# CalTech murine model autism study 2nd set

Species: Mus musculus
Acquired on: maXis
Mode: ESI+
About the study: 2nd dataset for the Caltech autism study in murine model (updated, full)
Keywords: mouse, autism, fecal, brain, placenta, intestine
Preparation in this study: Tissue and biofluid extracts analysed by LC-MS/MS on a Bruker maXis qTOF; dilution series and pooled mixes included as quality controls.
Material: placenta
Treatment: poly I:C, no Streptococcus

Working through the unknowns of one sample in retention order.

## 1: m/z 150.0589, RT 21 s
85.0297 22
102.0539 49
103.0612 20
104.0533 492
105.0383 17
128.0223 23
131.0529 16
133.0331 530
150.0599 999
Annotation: [M+H]+ of C5H11NO2S, probably Methionine, CSCCC(N)C(=O)O. This scan alone may not settle the call. Estimated probability 0.81.
Possible structures for C5H11NO2S [M+H]+ (probability): Methionine, CSCCC(N)C(=O)O 0.81; something else 0.19
Peak formulas, by exact mass: 150.0599 = C5H12NO2S+ (precursor); 133.0331 = C5H9O2S+; 104.0533 = C4H10NS+; 85.0297 = C4H5O2+

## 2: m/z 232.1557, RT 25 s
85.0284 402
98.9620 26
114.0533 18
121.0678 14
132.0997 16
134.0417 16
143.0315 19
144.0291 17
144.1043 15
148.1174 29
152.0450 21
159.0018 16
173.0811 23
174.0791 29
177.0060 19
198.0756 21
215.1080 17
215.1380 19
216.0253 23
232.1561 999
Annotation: The ion is C11H22NO4+. Likely class: Fatty Acyls. This scan alone may not settle the call. Estimated probability 0.96.
Peak formulas, by exact mass: 232.1561 = C11H22NO4+ (precursor); 173.0811 = C8H13O4+; 85.0284 = C4H5O2+

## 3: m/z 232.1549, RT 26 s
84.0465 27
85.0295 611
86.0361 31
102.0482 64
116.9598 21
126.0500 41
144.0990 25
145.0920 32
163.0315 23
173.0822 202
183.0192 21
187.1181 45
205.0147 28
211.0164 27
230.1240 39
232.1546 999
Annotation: The ion is C11H22NO4+. This scan alone may not settle the call. Estimated probability 0.97.
Peak formulas, by exact mass: 232.1546 = C11H22NO4+ (precursor); 173.0822 = C8H13O4+; 85.0295 = C4H5O2+

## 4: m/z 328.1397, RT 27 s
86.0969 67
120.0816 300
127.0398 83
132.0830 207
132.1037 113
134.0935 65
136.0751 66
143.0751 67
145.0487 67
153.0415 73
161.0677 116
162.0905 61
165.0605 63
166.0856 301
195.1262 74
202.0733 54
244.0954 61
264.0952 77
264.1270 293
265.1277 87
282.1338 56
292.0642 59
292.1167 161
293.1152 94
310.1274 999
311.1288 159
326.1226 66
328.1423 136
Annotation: Likely formula C15H21NO7 ([M+H]+, ion C15H22NO7+).

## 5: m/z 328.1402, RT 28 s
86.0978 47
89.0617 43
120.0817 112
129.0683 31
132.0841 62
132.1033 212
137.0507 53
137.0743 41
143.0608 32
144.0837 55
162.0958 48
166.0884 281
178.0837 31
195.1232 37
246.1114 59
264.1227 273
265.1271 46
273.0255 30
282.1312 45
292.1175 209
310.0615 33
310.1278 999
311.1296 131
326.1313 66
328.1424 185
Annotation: Likely formula C15H21NO7 ([M+H]+, ion C15H22NO7+).

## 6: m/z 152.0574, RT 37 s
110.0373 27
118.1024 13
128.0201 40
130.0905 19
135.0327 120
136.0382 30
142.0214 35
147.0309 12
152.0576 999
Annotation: Tentative composition C5H6N5O+.

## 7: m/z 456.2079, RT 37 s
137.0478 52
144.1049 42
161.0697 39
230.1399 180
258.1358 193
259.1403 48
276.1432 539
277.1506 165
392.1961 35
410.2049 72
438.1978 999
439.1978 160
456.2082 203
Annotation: Tentative composition C18H34NO12+. This scan alone may not settle the call. Estimated probability 0.78.
Peak formulas, by exact mass: 456.2082 = C18H34NO12+ (precursor); 438.1978 = C18H32NO11+; 410.2049 = C17H32NO10+; 258.1358 = C12H20NO5+; 230.1399 = C11H20NO4+

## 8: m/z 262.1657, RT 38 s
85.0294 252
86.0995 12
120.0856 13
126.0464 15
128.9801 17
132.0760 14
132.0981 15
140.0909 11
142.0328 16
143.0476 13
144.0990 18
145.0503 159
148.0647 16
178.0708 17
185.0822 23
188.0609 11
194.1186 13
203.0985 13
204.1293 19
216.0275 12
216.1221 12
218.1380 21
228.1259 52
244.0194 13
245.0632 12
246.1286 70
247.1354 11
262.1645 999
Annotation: Small ions: 145.0503 C6H9O4+, 85.0294 C4H5O2+.

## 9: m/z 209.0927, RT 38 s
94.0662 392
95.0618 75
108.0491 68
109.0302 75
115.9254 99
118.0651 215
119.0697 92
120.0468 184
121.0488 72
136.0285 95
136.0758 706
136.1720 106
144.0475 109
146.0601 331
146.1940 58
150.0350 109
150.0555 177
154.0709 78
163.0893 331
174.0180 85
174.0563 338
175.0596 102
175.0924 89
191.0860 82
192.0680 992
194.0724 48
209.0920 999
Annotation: The ion is C10H13N2O3+. This scan alone may not settle the call. Estimated probability 0.98.
Peak formulas, by exact mass: 209.0920 = C10H13N2O3+ (precursor); 174.0563 = C10H8NO2+; 150.0555 = C8H8NO2+; 146.0601 = C9H8NO+; 136.0758 = C8H10NO+; 118.0651 = C8H8N+; 95.0618 = C5H7N2+; 94.0662 = C6H8N+

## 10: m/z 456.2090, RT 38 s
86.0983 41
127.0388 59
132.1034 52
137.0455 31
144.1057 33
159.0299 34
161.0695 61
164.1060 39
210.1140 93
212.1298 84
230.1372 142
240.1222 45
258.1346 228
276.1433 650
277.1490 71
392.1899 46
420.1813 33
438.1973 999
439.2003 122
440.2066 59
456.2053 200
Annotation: Tentative composition C18H34NO12+. This scan alone may not settle the call.

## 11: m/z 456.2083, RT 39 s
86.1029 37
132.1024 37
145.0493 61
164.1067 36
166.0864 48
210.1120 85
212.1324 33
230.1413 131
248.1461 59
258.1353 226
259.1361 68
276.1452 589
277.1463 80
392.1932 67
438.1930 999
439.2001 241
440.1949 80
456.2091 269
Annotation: Tentative composition C18H34NO12+. This scan alone may not settle the call.

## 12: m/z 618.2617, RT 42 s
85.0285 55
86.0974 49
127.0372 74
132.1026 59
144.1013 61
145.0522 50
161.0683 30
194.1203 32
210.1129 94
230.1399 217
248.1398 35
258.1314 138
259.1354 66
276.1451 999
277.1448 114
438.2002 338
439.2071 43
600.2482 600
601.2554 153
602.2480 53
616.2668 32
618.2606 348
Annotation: Likely formula C24H43NO17 ([M+H]+, ion C24H44NO17+). Estimated probability 0.85.
Peak formulas, by exact mass: 618.2606 = C24H44NO17+ (precursor); 438.2002 = C18H32NO11+; 277.1448 = C16H21O4+; 276.1451 = C12H22NO6+; 230.1399 = C11H20NO4+; 210.1129 = C11H16NO3+; 132.1026 = C6H14NO2+; 86.0974 = C5H12N+; 85.0285 = C4H5O2+

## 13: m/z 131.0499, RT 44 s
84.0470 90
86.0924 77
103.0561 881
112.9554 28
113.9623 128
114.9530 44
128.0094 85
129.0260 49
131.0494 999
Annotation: Likely formula C9H6O ([M+H]+, ion C9H7O+).

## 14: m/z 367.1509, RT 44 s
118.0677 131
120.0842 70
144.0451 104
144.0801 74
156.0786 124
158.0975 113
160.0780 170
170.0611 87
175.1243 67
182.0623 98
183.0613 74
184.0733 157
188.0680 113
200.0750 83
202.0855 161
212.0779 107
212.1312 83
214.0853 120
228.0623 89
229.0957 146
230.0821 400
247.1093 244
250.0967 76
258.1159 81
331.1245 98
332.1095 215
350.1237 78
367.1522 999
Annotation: Small ions: 158.0975 C11H12N+.

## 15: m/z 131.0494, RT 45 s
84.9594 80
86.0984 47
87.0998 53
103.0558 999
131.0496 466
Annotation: The ion is C9H7O+. This scan alone may not settle the call.

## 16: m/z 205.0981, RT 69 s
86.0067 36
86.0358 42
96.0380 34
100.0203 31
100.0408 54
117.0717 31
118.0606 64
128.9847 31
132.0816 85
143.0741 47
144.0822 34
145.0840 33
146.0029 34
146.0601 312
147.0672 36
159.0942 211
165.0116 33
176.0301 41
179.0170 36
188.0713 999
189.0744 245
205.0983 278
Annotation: [M+H]+ of C11H12N2O2, probably Tryptophan, NC(Cc1c[nH]c2ccccc12)C(=O)O. This scan alone may not settle the call. Estimated probability 0.72.
Possible structures for C11H12N2O2 [M+H]+ (probability): Tryptophan, NC(Cc1c[nH]c2ccccc12)C(=O)O 0.72; something else 0.28
Peak formulas, by exact mass: 205.0983 = C11H13N2O2+ (precursor); 188.0713 = C11H10NO2+; 146.0601 = C9H8NO+; 132.0816 = C9H10N+ (piece *Cc1c[nH]c2ccccc12)

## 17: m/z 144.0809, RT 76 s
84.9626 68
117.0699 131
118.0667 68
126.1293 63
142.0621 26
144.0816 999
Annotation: The ion is C10H10N+. Possibly formed in the source.

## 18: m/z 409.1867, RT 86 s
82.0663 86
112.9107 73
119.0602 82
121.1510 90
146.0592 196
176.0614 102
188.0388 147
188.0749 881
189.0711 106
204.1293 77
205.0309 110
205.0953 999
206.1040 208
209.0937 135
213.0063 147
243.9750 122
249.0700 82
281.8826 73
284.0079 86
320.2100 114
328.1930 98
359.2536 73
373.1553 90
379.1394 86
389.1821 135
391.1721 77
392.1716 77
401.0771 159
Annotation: The ion is C22H25N4O4+. This scan alone may not settle the call.

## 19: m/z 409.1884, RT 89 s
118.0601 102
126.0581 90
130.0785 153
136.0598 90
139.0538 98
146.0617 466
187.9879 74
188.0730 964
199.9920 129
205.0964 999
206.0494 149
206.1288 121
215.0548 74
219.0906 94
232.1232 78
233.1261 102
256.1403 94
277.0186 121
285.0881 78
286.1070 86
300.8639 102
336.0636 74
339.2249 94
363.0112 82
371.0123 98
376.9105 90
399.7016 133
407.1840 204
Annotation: Tentative composition C22H25N4O4+.
